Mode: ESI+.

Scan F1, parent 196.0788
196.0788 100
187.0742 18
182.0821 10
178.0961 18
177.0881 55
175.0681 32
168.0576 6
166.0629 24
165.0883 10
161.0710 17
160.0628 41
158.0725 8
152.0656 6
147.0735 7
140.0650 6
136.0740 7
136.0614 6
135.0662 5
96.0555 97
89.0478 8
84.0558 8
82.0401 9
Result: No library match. Formula: undetermined. By mass alone: 135.0662 C6H7N4+, 96.0555 C4H6N3+, 84.0558 C3H6N3+, 82.0401 C3H4N3+. RT 2.3 min.

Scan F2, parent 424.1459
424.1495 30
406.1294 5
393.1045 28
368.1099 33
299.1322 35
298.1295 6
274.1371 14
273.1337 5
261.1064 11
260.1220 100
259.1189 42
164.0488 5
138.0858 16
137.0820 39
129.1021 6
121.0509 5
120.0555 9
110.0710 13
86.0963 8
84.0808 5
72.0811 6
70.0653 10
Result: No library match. Formula: undetermined. Mass differences fit CH5N to 393.1045. By mass alone: 137.0820 C6H9N4+, 129.1021 C6H13N2O+, 121.0509 C5H5N4+, 120.0555 C6H6N3+, 110.0710 C5H8N3+, 86.0963 C5H12N+, 72.0811 C4H10N+, 70.0653 C4H8N+. RT 2.3 min.

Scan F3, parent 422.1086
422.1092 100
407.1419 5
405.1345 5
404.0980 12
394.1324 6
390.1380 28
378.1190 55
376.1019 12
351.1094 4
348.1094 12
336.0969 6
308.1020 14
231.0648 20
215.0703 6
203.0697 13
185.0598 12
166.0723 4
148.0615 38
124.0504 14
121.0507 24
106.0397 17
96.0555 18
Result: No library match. Formula: undetermined. Mass differences fit H2O to 404.0980, CO2 to 378.1190. By mass alone: 166.0723 C6H8N5O+, 148.0615 C6H6N5+, 124.0504 C5H6N3O+, 121.0507 C5H5N4+, 106.0397 C5H4N3+, 96.0555 C4H6N3+. RT 2.3 min.

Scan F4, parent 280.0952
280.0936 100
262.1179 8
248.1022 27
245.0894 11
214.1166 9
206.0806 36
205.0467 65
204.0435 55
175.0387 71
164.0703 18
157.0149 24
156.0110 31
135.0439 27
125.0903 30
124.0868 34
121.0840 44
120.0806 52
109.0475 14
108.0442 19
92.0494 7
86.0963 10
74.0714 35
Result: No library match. Formula: undetermined. By mass alone: 124.0868 C6H10N3+, 120.0806 C8H10N+, 108.0442 C6H6NO+, 92.0494 C6H6N+, 86.0963 C5H12N+, 74.0714 C2H8N3+. RT 2.4 min.

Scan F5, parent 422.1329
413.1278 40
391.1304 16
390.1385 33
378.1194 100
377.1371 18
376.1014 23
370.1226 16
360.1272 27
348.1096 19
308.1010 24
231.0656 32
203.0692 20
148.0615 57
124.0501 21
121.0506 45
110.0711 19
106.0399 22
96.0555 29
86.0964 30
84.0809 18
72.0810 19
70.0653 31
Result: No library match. Formula: undetermined. By mass alone: 148.0615 C6H6N5+, 124.0501 C5H6N3O+, 121.0506 C5H5N4+, 110.0711 C5H8N3+, 106.0399 C5H4N3+, 96.0555 C4H6N3+, 86.0964 C5H12N+, 84.0809 C5H10N+, 72.0810 C4H10N+, 70.0653 C4H8N+. RT 2.4 min.

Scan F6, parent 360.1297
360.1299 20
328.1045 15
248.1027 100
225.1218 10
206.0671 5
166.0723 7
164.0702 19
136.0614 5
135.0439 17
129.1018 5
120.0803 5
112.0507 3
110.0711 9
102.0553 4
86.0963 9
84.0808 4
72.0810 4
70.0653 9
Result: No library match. Candidate ion formulas, none certain: C16H18N5O5+ (98% of fragment height). Top candidate: [M+H]+ of C16H17N5O5. Assuming C16H18N5O5+: peaks explained: 328.1045 C15H14N5O4+, 248.1027 C12H14N3O3+, 206.0671 C8H8N5O2+, 166.0723 C6H8N5O+, 164.0702 C9H10NO2+, 136.0614 C5H6N5+, 135.0439 C8H7O2+, 129.1018 C6H13N2O+, 120.0803 C8H10N+, 110.0711 C5H8N3+, 102.0553 C4H8NO2+, 86.0963 C5H12N+, 84.0808 C5H10N+, 70.0653 C4H8N+. Mass differences fit CH4O to 328.1045. RT 2.6 min.

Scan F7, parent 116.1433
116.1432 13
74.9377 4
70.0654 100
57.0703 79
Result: Best ion formula, uncertain: C7H18N+. RT 2.6 min.

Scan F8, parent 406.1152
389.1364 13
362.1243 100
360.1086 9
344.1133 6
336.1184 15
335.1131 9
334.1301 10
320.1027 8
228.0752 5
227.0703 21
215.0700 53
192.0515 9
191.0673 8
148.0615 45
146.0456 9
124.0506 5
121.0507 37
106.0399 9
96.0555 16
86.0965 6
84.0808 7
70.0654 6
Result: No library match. Candidate ion formulas, none certain: C20H16N5O5+ (87% of fragment height). Mass differences fit CO2 to 362.1243. By mass alone: 148.0615 C6H6N5+, 146.0456 C6H4N5+, 121.0507 C5H5N4+, 106.0399 C5H4N3+, 96.0555 C4H6N3+, 86.0965 C5H12N+, 84.0808 C5H10N+, 70.0654 C4H8N+. RT 2.6 min.

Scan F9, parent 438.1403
420.1335 3
406.1138 80 C20H16N5O5+ (CH4O lost)
362.1242 100 C19H16N5O3+ (C2H4O3 lost)
360.1084 9 C19H14N5O3+ (C2H6O3 lost)
344.1138 7 C19H14N5O2+ (C2H6O4 lost)
334.1295 11 C18H16N5O2+ (C3H4O4 lost)
320.1022 5 C18H14N3O3+ (C3H6N2O3 lost)
227.0697 6 C14H11O3+
215.0700 45 C13H11O3+
166.0722 4
148.0615 34 C6H6N5+
146.0457 6 C6H4N5+
129.1019 4
121.0507 14 C5H5N4+
120.0555 5 C6H6N3+
110.0710 6 C5H8N3+
106.0400 7 C5H4N3+
96.0554 8 C4H6N3+
86.0964 6 C5H12N+
84.0807 5 C5H10N+
72.0809 4 C4H10N+
70.0654 21 C4H8N+
Result: Likely formula C21H19N5O6 ([M+H]+, ion C21H20N5O6+). RT 2.6 min.

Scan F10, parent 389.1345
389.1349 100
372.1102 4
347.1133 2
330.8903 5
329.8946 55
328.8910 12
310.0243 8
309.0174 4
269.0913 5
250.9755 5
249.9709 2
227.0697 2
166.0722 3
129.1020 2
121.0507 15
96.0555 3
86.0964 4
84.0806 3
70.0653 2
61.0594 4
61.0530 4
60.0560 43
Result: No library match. Formula: undetermined. By mass alone: 166.0722 C6H8N5O+, 121.0507 C5H5N4+, 96.0555 C4H6N3+, 86.0964 C5H12N+, 84.0806 C5H10N+. RT 2.6 min.

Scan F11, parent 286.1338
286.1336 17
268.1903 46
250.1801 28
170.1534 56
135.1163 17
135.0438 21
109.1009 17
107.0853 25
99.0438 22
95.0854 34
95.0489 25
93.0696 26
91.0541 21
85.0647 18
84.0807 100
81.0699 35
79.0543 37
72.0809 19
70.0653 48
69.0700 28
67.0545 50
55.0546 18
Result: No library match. Formula: undetermined. By mass alone: 107.0853 C8H11+, 95.0854 C7H11+, 93.0696 C7H9+, 91.0541 C7H7+, 85.0647 C5H9O+, 84.0807 C5H10N+, 81.0699 C6H9+, 79.0543 C6H7+, 72.0809 C4H10N+, 70.0653 C4H8N+, 69.0700 C5H9+, 67.0545 C5H7+, 55.0546 C4H7+. RT 2.7 min.

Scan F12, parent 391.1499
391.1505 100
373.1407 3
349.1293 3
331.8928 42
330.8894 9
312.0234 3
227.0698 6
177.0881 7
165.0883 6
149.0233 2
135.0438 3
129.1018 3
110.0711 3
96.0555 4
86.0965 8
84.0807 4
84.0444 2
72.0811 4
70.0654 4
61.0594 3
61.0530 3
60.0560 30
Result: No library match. Formula: undetermined. By mass alone: 129.1018 C6H13N2O+, 110.0711 C5H8N3+, 96.0555 C4H6N3+, 86.0965 C5H12N+, 84.0807 C5H10N+, 84.0444 C4H6NO+, 72.0811 C4H10N+, 70.0654 C4H8N+. RT 2.7 min.

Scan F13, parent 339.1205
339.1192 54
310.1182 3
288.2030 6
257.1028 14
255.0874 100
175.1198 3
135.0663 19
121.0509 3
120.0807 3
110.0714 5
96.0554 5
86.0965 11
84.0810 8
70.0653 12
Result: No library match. Formula: undetermined. By mass alone: 135.0663 C6H7N4+, 110.0714 C5H8N3+, 86.0965 C5H12N+, 84.0810 C5H10N+, 70.0653 C4H8N+. RT 2.7 min.

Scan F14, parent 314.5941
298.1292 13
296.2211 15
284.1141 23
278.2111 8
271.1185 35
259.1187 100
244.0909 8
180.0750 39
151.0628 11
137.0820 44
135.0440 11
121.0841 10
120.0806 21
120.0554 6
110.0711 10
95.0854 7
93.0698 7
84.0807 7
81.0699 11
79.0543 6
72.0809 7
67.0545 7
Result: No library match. Formula: undetermined. By mass alone: 110.0711 C5H8N3+, 95.0854 C7H11+, 93.0698 C7H9+, 84.0807 C5H10N+, 81.0699 C6H9+, 79.0543 C6H7+, 72.0809 C4H10N+, 67.0545 C5H7+. RT 2.8 min.

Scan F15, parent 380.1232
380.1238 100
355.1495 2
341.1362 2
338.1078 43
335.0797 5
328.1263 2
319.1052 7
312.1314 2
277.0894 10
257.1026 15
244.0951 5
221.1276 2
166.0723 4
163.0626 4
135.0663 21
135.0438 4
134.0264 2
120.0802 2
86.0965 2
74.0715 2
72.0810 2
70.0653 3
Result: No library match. Formula: undetermined. By mass alone: 166.0723 C6H8N5O+, 135.0663 C6H7N4+, 86.0965 C5H12N+, 74.0715 C2H8N3+, 70.0653 C4H8N+. RT 2.8 min.

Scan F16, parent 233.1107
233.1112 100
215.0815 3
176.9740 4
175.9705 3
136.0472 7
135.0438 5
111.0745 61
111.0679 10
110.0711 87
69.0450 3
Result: Likely formula C12H13N3O2 ([M+H]+, ion C12H14N3O2+). Likely class: Benzodioxoles. The selected precursor is its M+1 isotope peak. RT 2.8 min.

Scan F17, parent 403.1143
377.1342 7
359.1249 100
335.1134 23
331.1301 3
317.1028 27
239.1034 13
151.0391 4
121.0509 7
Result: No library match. Candidate ion formulas, none certain: C20H15N6O4+ (81% of fragment height). Mass differences fit CO2 to 359.1249. By mass alone: 121.0509 C5H5N4+. RT 3.1 min.

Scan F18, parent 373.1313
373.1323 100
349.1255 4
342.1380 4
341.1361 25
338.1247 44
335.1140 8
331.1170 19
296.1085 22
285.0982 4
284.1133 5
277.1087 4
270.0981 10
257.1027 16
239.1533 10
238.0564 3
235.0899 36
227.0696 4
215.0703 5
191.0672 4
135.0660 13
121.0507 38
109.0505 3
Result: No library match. Formula: undetermined. By mass alone: 135.0660 C6H7N4+, 121.0507 C5H5N4+, 109.0505 C4H5N4+. RT 3.2 min.

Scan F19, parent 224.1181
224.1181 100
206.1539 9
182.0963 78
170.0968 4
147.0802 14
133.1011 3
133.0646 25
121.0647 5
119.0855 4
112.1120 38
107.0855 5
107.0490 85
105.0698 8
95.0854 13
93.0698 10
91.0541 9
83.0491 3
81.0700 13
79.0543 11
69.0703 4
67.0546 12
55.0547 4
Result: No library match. Formula: undetermined. By mass alone: 112.1120 C7H14N+, 105.0698 C8H9+, 95.0854 C7H11+, 93.0698 C7H9+, 91.0541 C7H7+, 67.0546 C5H7+. RT 3.2 min.

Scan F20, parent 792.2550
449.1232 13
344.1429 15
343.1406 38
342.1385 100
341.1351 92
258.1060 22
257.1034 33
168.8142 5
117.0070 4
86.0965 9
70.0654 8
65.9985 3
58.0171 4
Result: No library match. Formula: undetermined. By mass alone: 86.0965 C5H12N+, 70.0654 C4H8N+. RT 3.2 min.

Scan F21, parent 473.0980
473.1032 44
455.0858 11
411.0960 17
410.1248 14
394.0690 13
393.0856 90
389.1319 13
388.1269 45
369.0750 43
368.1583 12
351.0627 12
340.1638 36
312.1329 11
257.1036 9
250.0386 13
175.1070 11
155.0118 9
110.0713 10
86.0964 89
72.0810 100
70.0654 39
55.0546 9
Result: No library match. Candidate ion formulas, none certain: C20H22N2NaO8S+ (80% of fragment height). By mass alone: 110.0713 C5H8N3+, 86.0964 C5H12N+, 72.0810 C4H10N+, 70.0654 C4H8N+, 55.0546 C4H7+. RT 3.2 min.

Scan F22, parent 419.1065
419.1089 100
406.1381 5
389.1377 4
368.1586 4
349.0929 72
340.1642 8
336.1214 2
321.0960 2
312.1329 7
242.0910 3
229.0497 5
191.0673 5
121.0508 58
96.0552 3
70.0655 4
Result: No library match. Formula: undetermined. By mass alone: 121.0508 C5H5N4+, 70.0655 C4H8N+. RT 3.3 min.

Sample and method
Source given for the study: environmental samples
Acquired on: Q Exactive
Sample: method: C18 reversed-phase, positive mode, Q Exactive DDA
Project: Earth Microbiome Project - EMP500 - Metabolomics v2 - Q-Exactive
